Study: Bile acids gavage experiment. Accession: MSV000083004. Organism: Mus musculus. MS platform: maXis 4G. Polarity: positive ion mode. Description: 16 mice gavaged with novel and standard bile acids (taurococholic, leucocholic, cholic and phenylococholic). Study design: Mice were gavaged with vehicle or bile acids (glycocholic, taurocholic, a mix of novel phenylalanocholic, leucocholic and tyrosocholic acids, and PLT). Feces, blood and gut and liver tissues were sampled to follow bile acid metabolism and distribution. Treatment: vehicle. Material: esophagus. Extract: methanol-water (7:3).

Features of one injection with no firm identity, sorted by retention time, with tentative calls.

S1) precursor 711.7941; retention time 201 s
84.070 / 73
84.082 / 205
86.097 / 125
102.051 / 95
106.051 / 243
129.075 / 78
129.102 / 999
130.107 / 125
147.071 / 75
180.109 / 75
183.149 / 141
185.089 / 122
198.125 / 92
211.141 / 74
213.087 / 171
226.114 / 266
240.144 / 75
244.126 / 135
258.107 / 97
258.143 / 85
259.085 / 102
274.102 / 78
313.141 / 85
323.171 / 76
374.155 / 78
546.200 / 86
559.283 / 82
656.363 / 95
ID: Low-mass fragments fit 106.051 C3H8NO3+, 86.097 C5H12N+, 84.082 C5H10N+. Formula: undetermined. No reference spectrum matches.

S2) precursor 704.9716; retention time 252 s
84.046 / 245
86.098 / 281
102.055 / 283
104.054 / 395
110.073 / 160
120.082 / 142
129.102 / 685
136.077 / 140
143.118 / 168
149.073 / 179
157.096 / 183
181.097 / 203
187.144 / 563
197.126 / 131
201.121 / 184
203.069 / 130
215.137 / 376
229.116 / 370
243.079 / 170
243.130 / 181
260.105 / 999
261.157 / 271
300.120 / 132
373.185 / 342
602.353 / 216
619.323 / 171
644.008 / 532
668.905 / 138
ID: Low-mass fragments fit 136.077 C8H10NO+, 120.082 C8H10N+, 102.055 C4H8NO2+. Formula: undetermined. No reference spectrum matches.

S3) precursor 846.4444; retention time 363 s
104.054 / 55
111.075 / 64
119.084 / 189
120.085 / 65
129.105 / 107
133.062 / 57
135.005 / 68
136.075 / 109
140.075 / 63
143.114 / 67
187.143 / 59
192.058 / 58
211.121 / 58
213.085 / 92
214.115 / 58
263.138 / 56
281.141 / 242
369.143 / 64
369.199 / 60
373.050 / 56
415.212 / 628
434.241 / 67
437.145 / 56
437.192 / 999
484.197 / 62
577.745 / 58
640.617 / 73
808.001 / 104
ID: Best ion formula, uncertain: C48H64NO12+. This ion alone may not settle the call. Estimated probability 0.68.
Peak assignments: 136.075 = C8H10NO+ | 281.141 = C15H21O5+ | 415.212 = C24H31O6+ | 434.241 = C20H36NO9+ | 437.145 = C21H25O10+ | 437.192 = C33H25O+ | 484.197 = C26H30NO8+

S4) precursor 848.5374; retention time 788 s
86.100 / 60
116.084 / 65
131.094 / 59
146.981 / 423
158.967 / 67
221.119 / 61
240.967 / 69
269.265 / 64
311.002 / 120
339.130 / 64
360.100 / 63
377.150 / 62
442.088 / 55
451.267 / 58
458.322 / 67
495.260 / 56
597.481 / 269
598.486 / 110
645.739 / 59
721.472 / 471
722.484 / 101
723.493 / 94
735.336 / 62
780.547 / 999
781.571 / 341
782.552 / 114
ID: Best ion formula, uncertain: C45H80NNaO10P+. This ion alone may not settle the call. Estimated probability 0.60.
Peak assignments: 146.981 = C3HNO6+• | 221.119 = C13H17O3+

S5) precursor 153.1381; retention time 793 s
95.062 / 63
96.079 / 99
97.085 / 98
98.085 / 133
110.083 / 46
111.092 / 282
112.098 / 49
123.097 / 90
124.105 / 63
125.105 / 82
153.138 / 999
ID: Neutral losses: C3H6 to 111.092. Low-mass fragments fit 111.092 C6H11N2+. Formula: undetermined. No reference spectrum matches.
